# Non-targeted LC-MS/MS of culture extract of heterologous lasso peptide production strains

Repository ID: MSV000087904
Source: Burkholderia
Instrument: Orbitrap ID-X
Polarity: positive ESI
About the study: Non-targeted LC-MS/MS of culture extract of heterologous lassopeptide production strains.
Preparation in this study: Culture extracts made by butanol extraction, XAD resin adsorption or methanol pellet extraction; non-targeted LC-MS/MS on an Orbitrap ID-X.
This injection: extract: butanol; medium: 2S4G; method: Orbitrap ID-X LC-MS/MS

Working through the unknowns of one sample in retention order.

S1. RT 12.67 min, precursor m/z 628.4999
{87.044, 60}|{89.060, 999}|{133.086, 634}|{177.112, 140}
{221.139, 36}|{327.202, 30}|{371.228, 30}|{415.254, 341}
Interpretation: [M+NH4]+ of C32H66O10; a weak lead is CCCCCCCCCCCCCCOCCOCCOCCOCCOCCOCCOCCOCCOCCO or something close to it. (p = 0.66).
Structure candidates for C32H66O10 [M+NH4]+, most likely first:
  CCCCCCCCCCCCCCOCCOCCOCCOCCOCCOCCOCCOCCOCCO 0.66
  other 0.34
Peak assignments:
  87.044 = C4H7O2+
  89.060 = C4H9O2+
  133.086 = C6H13O3+
  177.112 = C8H17O4+
  415.254 = C18H39O10+

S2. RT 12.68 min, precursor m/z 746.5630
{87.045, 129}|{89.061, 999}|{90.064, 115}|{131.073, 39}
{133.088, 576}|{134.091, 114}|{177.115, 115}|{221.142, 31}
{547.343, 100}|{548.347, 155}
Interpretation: Best ion formula, uncertain: C37H80NO13+.

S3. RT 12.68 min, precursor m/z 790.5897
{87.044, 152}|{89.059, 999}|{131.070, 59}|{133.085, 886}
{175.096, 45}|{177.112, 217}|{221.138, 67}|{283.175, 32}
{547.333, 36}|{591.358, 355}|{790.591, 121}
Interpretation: Likely formula C39H80O14 ([M+NH4]+, ion C39H84NO14+). Class: Organooxygen compounds. (p = 0.77).
Structure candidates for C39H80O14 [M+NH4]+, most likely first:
  CCCCCCCCCCCCCOCCOCCOCCOCCOCCOCCOCCOCCOCCOCCOCCOCCOCCO 0.30
  CCCCCCCCCCCC(C)OCCOCCOCCOCCOCCOCCOCCOCCOCCOCCOCCOCCOCCO (in silico) 0.04
  CC(C)CCCCCCCCCCOCCOCCOCCOCCOCCOCCOCCOCCOCCOCCOCCOCCOCCO 0.04
  other 0.62
Peak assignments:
  87.044 = C4H7O2+
  89.059 = C4H9O2+
  131.070 = C6H11O3+
  133.085 = C6H13O3+
  175.096 = C8H15O4+
  177.112 = C8H17O4+
  221.138 = C10H21O5+
  591.358 = C26H55O14+
  790.591 = precursor

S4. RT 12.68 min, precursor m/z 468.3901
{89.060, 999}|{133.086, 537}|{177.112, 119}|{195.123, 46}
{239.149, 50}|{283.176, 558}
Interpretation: Likely formula C24H50O7 ([M+NH4]+, ion C24H54NO7+). Class: Organooxygen compounds. (p = 0.84).
Structure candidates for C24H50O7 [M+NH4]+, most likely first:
  Hexaethylene glycol monododecyl ether, CCCCCCCCCCCCOCCOCCOCCOCCOCCOCCO 0.38
  CCCCCCCCCCC(C)OCCOCCOCCOCCOCCOCCO (in silico) 0.05
  other 0.57
Peak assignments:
  195.123 = C8H19O5+
  239.149 = C10H23O6+
  283.176 = C12H27O7+

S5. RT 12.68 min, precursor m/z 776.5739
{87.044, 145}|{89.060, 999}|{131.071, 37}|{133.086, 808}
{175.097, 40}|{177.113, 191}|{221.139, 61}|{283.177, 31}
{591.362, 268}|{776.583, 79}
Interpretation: Best ion formula, uncertain: C38H82NO14+. Class: Organooxygen compounds. (p = 0.50).
Structure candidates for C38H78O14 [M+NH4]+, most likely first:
  CCCCCCCCCCCCOCCOCCOCCOCCOCCOCCOCCOCCOCCOCCOCCOCCOCCO 0.42
  other 0.58
Peak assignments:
  87.044 = C4H7O2+
  89.060 = C4H9O2+
  133.086 = C6H13O3+
  177.113 = C8H17O4+
  221.139 = C10H21O5+

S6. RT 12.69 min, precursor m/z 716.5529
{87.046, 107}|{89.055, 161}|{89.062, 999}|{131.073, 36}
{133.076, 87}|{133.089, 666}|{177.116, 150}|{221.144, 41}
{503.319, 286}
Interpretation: Best ion formula, uncertain: C36H78NO12+. A better scan would help confirm this. Much of the strong signal is not assigned to this ion.

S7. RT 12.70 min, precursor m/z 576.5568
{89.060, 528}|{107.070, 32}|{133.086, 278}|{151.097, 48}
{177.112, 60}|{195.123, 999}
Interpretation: Likely formula C34H70O5 ([M+NH4]+, ion C34H74NO5+). (p = 0.87).
Structure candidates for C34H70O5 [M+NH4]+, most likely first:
  CCCCCCCCCCCCCCCCCCCCCCCCCCOCCOCCOCCOCCO (in silico) 0.17
  CCCCCCCCCCCCCOCCOCCOCCOCCOCCCCCCCCCCCCC 0.07
  other 0.76
Peak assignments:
  151.097 = C6H15O4+
  195.123 = C8H19O5+

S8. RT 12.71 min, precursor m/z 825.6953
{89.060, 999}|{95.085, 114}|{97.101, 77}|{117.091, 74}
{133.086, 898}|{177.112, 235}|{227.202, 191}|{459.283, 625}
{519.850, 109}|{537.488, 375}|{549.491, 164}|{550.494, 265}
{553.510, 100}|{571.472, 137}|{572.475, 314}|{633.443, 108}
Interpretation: Likely formula C51H94O6 ([M+Na]+, ion C51H94NaO6+). A better scan would help confirm this. (p = 0.89).
Peak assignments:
  95.085 = C7H11+
  97.101 = C7H13+
  117.091 = C6H13O2+
  537.488 = C34H65O4+
  571.472 = C37H63O4+
